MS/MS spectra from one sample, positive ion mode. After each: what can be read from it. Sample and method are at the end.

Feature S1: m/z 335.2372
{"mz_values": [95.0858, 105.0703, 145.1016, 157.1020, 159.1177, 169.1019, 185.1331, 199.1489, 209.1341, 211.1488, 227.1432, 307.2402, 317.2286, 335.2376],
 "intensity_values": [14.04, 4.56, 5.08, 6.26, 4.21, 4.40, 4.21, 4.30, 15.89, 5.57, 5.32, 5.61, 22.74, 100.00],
 "ion": ["C7H11+", "C8H9+", "C11H13+", "C12H13+", "C12H15+", "C13H13+", "C14H17+", "C15H19+", "", "C16H19+", "C16H19O+", "", "", "C24H31O+ (precursor)"]}
Annotation: The ion is C24H31O+. This scan alone may not settle the call. tR 3.9 min.
Structure candidates for C24H34O3 [M+H-2H2O]+, most likely first: 0.06 3-Oxo-5beta-chola-7,11-dien-24-oic Acid, CC(CCC(=O)O)C1CCC2C3=CCC4CC(=O)CCC4(C)C3C=CC21C; 0.05 CC12CCC(O)CC1=CC(O)C1C2CCC2(C)C(C3=CCCC3)C(=O)CC12; 0.89 other

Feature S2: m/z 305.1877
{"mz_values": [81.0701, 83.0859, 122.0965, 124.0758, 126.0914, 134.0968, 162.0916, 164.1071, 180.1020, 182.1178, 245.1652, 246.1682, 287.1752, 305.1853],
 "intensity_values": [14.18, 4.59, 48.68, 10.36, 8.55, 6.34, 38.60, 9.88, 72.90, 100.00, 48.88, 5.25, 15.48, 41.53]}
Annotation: Small ions: 164.1071 C10H14NO+, 134.0968 C9H12N+, 126.0914 C7H12NO+, 124.0758 C7H10NO+, 122.0965 C8H12N+, 81.0701 C6H9+. tR 3.9 min.

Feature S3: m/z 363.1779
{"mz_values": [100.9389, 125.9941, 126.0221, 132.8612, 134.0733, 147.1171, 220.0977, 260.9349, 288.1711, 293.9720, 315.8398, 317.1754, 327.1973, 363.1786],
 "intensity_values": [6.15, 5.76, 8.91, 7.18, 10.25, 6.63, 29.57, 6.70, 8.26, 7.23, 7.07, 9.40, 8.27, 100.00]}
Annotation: Ion formula probably C18H28NaO6+. Another ion of the same compound would help confirm this. tR 4.0 min.

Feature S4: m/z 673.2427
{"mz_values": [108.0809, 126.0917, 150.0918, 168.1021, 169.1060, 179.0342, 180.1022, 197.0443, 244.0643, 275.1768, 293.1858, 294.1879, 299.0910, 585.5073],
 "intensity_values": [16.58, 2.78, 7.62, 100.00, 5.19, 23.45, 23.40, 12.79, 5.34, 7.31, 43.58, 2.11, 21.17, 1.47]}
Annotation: Small ions: 150.0918 C9H12NO+, 108.0809 C7H10N+. Formula candidates: C33H41N2O11S+, score 0.23. tR 4.1 min.

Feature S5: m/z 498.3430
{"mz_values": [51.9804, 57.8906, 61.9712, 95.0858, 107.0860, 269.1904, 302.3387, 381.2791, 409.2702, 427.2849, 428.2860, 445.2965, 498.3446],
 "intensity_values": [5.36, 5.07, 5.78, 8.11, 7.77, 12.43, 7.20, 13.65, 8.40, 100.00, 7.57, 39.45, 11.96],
 "ion": ["", "", "", "C7H11+", "C8H11+", "C19H25O+", "", "C26H37O2+", "", "C27H39O4+ (loss of H9NO3)", "", "C27H41O5+ (loss of 2 H2O + NH3)", "C27H48NO7+ (precursor)"]}
Annotation: Ion formula probably C27H48NO7+. This scan alone may not settle the call. tR 4.1 min.

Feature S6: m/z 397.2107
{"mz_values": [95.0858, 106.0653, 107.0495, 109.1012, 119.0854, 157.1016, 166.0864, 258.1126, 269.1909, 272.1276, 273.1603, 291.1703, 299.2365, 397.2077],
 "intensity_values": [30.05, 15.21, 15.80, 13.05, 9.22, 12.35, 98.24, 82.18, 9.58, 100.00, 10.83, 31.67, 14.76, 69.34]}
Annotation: Small ions: 157.1016 C12H13+, 119.0854 C9H11+, 109.1012 C8H13+, 107.0495 C7H7O+, 106.0653 C7H8N+, 95.0858 C7H11+. tR 4.1 min.

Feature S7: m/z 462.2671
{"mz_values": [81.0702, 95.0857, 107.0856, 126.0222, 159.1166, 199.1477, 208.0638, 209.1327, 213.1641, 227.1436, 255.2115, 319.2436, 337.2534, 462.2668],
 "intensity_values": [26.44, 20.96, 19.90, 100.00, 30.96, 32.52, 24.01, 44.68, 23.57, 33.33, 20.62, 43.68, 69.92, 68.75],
 "ion": ["C6H9+", "C7H11+", "C8H11+", "C2H8NO3S+", "C12H15+", "C15H19+", "C7H14NO4S+", "C16H17+", "C16H21+", "C16H19O+", "C19H27+", "C24H31+", "C24H33O+", "C26H40NO4S+ (precursor)"]}
Annotation: Ion formula probably C26H40NO4S+. tR 4.2 min.

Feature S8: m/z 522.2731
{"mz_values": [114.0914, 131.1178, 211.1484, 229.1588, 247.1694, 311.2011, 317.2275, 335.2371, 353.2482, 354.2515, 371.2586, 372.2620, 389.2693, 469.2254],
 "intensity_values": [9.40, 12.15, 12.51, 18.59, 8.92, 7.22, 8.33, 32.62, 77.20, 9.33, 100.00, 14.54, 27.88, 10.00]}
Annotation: The ion is C24H44NO9S+. tR 4.2 min.

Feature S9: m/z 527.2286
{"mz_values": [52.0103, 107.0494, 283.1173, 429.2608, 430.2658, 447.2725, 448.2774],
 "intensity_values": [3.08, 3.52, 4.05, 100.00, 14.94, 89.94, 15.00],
 "ion": ["", "", "C14H19O6+", "C24H38NaO5+ (loss of H2O4S)", "", "C24H40NaO6+ (loss of SO3)", ""]}
Annotation: Ion C24H40NaO9S+, likely [M+Na]+ of C24H40O9S; structure open. Class: Steroids and steroid derivatives. tR 4.2 min.

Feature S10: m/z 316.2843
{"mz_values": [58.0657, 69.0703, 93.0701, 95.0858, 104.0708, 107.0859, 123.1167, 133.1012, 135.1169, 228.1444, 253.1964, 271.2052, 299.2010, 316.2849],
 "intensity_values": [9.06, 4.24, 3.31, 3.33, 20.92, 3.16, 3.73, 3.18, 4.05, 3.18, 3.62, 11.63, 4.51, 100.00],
 "ion": ["C3H8N+", "C5H9+", "C7H9+", "C7H11+", "C4H10NO2+", "C8H11+", "C9H15+", "C10H13+", "C10H15+", "", "", "", "", "C18H38NO3+ (precursor)"]}
Annotation: The ion is C18H38NO3+. This scan alone may not settle the call. tR 4.3 min.

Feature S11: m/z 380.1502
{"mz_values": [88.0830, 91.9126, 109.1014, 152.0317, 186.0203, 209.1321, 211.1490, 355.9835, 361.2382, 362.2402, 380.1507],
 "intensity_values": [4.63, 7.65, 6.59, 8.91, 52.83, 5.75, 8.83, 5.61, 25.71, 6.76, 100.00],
 "ion": ["", "", "C8H13+", "C5H7NNaO3+", "C5H9NNaO3S+", "C16H17+", "", "", "", "", "C17H27NNaO5S+ (precursor)"]}
Annotation: Ion C17H27NNaO5S+, likely [M+Na]+ of C17H27NO5S; structure open. Class: Carboxylic acids and derivatives. Another ion of the same compound would help confirm this. tR 4.3 min.

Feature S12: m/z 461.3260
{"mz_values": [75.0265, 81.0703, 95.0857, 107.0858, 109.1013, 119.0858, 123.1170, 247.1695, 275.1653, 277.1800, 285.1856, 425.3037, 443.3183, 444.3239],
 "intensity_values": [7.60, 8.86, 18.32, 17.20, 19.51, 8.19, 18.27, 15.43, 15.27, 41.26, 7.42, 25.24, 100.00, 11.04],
 "ion": ["", "C6H9+", "C7H11+", "C8H11+", "C8H13+", "C9H11+", "C9H15+", "C16H23O2+", "C17H23O3+", "C17H25O3+", "C19H25O2+", "C28H41O3+ (loss of 2 H2O)", "", ""]}
Annotation: The ion is C28H45O5+. tR 4.4 min.

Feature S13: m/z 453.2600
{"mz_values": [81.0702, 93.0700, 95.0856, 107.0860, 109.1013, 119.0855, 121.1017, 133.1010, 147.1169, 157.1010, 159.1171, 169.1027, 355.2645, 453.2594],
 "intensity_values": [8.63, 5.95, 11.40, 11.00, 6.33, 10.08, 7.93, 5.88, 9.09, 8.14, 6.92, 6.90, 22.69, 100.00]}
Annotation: Small ions: 159.1171 C12H15+, 157.1010 C12H13+, 147.1169 C11H15+, 133.1010 C10H13+, 121.1017 C9H13+, 119.0855 C9H11+, 109.1013 C8H13+, 107.0860 C8H11+, 95.0856 C7H11+, 93.0700 C7H9+, 81.0702 C6H9+. tR 4.4 min.

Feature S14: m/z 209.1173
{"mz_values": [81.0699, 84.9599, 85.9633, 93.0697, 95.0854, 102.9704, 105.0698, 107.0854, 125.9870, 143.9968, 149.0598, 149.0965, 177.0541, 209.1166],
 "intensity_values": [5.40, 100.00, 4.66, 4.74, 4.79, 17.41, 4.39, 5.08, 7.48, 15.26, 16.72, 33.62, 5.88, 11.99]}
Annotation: The ion is C12H17O3+. This scan alone may not settle the call. Some main peaks are unassigned, so the spectrum may be mixed. tR 4.4 min.

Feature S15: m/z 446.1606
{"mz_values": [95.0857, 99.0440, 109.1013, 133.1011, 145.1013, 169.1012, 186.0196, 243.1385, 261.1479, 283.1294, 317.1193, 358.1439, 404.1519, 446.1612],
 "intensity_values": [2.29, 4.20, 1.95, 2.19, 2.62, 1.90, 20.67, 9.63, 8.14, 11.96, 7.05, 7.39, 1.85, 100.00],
 "ion": ["C7H11+", "C5H7O2+", "C8H13+", "C10H13+", "C11H13+", "C13H13+", "", "", "C16H21O3+", "", "C16H22NaO3S+", "C18H25NNaO3S+ (loss of C3H4O3)", "C19H27NNaO5S+ (loss of C2H2O)", "C21H29NNaO6S+ (precursor)"]}
Annotation: Ion formula probably C21H29NNaO6S+. Class: Carboxylic acids and derivatives. tR 4.4 min.

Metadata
Organism or sample type: Rattus norvegicus
Mass spectrometer: Q Exactive
Study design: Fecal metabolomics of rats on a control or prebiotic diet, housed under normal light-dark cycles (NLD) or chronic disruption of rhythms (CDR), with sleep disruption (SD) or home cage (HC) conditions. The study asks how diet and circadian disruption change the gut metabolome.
Preparation in this study: Fecal extracts analysed by reversed-phase C18 LC-MS/MS on a Q Exactive in positive mode.
Setting: normal light-dark cycle
Treatment: prebiotic diet
Material: feces
Dataset: ONR Primary - Rat - fecal
MassIVE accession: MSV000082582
